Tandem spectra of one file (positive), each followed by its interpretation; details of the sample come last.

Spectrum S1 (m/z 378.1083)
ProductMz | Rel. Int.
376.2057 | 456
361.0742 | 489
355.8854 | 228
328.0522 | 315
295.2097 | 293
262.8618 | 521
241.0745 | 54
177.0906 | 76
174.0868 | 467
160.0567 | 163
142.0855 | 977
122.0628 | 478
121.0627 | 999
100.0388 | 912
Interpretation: Candidate ion formulas, none certain: C15H19F3N3O3S+ (71% of fragment height). tR 4.2 min.

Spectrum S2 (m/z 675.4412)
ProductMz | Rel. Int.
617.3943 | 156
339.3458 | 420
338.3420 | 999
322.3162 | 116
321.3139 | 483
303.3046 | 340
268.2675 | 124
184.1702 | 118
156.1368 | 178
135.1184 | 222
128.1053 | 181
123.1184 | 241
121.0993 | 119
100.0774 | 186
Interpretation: Small ions: 135.1184 C10H15+, 123.1184 C9H15+. tR 8.3 min.

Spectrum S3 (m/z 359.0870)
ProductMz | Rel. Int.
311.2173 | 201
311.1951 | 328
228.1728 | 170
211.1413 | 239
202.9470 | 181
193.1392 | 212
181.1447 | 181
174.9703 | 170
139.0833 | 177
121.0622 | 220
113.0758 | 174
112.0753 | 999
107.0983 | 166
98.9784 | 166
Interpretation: Best ion formula, uncertain: C20H16NaO5+. Another ion of the same compound would help confirm this. Much of the strong signal is not assigned to this ion. tR 3.8 min.

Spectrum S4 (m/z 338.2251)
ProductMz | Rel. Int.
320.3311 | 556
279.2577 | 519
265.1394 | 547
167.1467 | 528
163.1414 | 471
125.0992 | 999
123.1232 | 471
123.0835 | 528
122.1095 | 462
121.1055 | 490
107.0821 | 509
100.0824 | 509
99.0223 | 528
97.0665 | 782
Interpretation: Not annotated. tR 8.2 min.

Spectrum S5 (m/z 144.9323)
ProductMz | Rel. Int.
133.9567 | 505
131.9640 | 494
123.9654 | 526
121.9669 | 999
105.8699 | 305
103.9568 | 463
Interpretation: Reads as inorganic or metal-containing ion. (p = 0.80). tR 9.2 min.

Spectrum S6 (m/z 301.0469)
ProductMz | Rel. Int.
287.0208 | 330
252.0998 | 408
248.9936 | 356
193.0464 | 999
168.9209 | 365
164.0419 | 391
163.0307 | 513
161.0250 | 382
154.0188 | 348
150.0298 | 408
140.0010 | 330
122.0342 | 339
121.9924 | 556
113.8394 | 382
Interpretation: Candidate ion formulas, none certain: C11H13N2O6S+ (71% of fragment height). tR 3.9 min.

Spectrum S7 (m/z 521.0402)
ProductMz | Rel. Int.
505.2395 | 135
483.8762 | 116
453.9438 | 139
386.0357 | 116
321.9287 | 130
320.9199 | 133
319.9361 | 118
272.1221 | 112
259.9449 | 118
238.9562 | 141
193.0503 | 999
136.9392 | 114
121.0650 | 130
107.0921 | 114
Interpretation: Not annotated. tR 4.1 min.

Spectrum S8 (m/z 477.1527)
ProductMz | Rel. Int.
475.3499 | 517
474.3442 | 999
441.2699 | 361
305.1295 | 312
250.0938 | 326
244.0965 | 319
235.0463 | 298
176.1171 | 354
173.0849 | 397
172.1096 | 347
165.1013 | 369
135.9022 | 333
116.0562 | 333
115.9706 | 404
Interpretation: Unassigned. tR 8.1 min.

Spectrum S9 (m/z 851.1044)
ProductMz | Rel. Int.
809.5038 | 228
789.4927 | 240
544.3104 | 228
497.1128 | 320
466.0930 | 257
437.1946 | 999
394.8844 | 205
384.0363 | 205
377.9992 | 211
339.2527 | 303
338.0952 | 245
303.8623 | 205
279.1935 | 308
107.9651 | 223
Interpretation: Best ion formula, uncertain: C46H40Cl4NaO2S2+. Another ion of the same compound would help confirm this. tR 5.6 min.

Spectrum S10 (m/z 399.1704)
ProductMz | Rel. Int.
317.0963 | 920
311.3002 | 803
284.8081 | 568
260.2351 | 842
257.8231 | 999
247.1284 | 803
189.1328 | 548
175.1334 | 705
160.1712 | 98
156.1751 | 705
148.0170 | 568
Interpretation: Small ions: 160.1712 C9H22NO+, 156.1751 C10H22N+. tR 6.8 min.

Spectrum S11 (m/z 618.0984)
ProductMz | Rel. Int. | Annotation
523.2180 | 360 | 
522.2278 | 146 | 
521.2175 | 325 | 
335.0651 | 760 | 
334.0690 | 138 | 
333.0661 | 999 | 
317.0559 | 415 | 
316.0597 | 286 | 
315.0558 | 853 | 
301.0276 | 198 | 
299.0303 | 151 | 
273.0773 | 133 | 
219.0981 | 162 | C8H15N2O5+
191.1458 | 222 | C13H19O+
Interpretation: Best ion formula, uncertain: C29H27Cl3N3O6+. A better scan would help confirm this. (p = 0.71). tR 9.0 min.
Ranked candidates for C29H26Cl3N3O6 [M+H]+: CC(C)(O)c1onc(-c2c(Cl)cccc2Cl)c1COc1ccc(C2(O)CCN(c3ccc(C(=O)O)cn3)C2)c(Cl)c1 (13%); CC(C)(O)c1onc(-c2cccc(Cl)c2Cl)c1COc1ccc(C2(O)CCN(c3ccc(C(=O)O)cn3)C2)c(Cl)c1 (11%); other (76%)

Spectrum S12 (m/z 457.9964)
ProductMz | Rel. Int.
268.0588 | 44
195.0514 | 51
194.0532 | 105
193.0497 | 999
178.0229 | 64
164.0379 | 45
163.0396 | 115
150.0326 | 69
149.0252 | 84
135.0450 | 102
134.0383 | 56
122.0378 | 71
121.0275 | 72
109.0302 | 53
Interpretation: Candidate ion formulas, none certain: C15H12N3O10S2+ (93% of fragment height). tR 4.1 min.

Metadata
Instrument: maXis
Material: natural product library compound MLS001146603
Run type: standard
Method: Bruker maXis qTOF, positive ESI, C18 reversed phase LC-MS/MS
Study: NIH Natural Products Library
Repository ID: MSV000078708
